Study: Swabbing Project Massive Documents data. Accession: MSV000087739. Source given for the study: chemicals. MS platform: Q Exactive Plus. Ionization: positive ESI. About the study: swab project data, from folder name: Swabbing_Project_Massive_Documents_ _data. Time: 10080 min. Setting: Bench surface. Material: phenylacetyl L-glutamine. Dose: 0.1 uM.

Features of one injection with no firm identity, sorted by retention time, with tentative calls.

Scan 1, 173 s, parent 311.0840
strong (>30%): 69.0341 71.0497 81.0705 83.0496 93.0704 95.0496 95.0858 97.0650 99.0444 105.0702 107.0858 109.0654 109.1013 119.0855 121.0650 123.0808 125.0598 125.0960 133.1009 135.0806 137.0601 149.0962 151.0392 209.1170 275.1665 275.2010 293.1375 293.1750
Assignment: Low-mass fragments fit 119.0855 C9H11+, 109.1013 C8H13+, 109.0654 C7H9O+, 107.0858 C8H11+, 105.0702 C8H9+, 95.0858 C7H11+, 93.0704 C7H9+, 81.0705 C6H9+, 71.0497 C4H7O+, 69.0341 C4H5O+.

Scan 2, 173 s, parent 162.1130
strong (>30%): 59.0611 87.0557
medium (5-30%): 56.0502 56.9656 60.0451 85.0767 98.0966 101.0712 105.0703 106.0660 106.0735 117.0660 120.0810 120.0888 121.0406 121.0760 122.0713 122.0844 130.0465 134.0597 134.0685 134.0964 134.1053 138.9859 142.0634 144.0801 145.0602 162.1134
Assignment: Ion formula probably C7H16NO3+. Much of the strong signal is not assigned to this ion.

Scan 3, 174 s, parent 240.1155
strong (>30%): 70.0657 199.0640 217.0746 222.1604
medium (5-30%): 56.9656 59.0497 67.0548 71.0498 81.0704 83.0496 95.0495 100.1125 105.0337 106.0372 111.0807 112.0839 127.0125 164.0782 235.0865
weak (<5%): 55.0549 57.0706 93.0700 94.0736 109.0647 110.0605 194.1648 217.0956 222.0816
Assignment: Low-mass fragments fit 100.1125 C6H14N+, 81.0704 C6H9+, 71.0498 C4H7O+, 70.0657 C4H8N+, 67.0548 C5H7+, 59.0497 C3H7O+. Often a marker: 70.0657 (proline immonium); isomers are possible.

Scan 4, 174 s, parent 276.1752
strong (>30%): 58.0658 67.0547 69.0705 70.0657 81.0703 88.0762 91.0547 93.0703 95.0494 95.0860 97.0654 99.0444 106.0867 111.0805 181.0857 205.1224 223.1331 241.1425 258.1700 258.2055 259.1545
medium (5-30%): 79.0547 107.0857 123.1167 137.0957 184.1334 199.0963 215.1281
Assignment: Low-mass fragments fit 123.1167 C9H15+, 106.0867 C4H12NO2+, 97.0654 C6H9O+, 95.0860 C7H11+, 93.0703 C7H9+, 91.0547 C7H7+, 88.0762 C4H10NO+, 81.0703 C6H9+, 79.0547 C6H7+, 70.0657 C4H8N+, 69.0705 C5H9+, 67.0547 C5H7+, 58.0658 C3H8N+. Often a marker: 91.0547 (benzyl or tropylium), 70.0657 (proline immonium); isomers are possible.

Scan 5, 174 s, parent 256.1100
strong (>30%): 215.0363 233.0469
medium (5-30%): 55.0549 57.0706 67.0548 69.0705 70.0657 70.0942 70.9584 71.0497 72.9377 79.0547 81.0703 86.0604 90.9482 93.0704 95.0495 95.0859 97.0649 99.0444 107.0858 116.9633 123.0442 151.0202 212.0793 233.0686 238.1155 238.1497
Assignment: Likely iron adduct ion: FeC10H25O2Na+. (p = 0.64)

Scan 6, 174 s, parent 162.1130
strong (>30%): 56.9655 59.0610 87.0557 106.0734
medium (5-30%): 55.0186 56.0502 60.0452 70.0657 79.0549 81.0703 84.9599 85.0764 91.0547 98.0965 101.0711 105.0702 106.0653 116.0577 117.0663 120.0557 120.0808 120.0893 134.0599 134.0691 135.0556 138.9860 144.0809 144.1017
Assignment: Ion formula probably C7H16NO3+. Much of the strong signal is not assigned to this ion.

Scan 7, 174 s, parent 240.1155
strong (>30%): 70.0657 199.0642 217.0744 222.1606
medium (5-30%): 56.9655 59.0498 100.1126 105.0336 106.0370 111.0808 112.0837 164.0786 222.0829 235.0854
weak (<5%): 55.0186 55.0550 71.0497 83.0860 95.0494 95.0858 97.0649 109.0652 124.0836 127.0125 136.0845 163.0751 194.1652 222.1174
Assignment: Low-mass fragments fit 100.1126 C6H14N+, 70.0657 C4H8N+, 59.0498 C3H7O+. Often a marker: 70.0657 (proline immonium); isomers are possible.

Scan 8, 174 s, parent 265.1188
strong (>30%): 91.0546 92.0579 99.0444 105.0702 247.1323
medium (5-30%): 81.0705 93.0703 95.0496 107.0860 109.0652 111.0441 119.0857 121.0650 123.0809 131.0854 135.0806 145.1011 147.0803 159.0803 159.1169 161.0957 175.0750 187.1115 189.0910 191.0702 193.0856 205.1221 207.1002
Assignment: Ion C13H17N2O4+, likely [M+H]+ of C13H16N2O4; structure open. (p = 0.78).
Fragment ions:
- 193.0856 C11H13O3+ (loss of C2H4N2O)
- 191.0702 C11H11O3+ (loss of C2H6N2O)
- 189.0910 C12H13O2+ (loss of CH4N2O2)
- 175.0750 C11H11O2+ (loss of C2H6N2O2)
- 161.0957 C11H13O+
- 159.1169 C12H15+
- 159.0803 C11H11O+
- 147.0803 C10H11O+
- 145.1011 C11H13+
- 135.0806 C9H11O+
- 131.0854 C10H11+
- 123.0809 C8H11O+
- 121.0650 C8H9O+
- 119.0857 C9H11+
- 111.0441 C6H7O2+
- 109.0652 C7H9O+
- 107.0860 C8H11+
- 105.0702 C8H9+
- 99.0444 C5H7O2+
- 95.0496 C6H7O+
- 93.0703 C7H9+
- 91.0546 C7H7+
- 81.0705 C6H9+
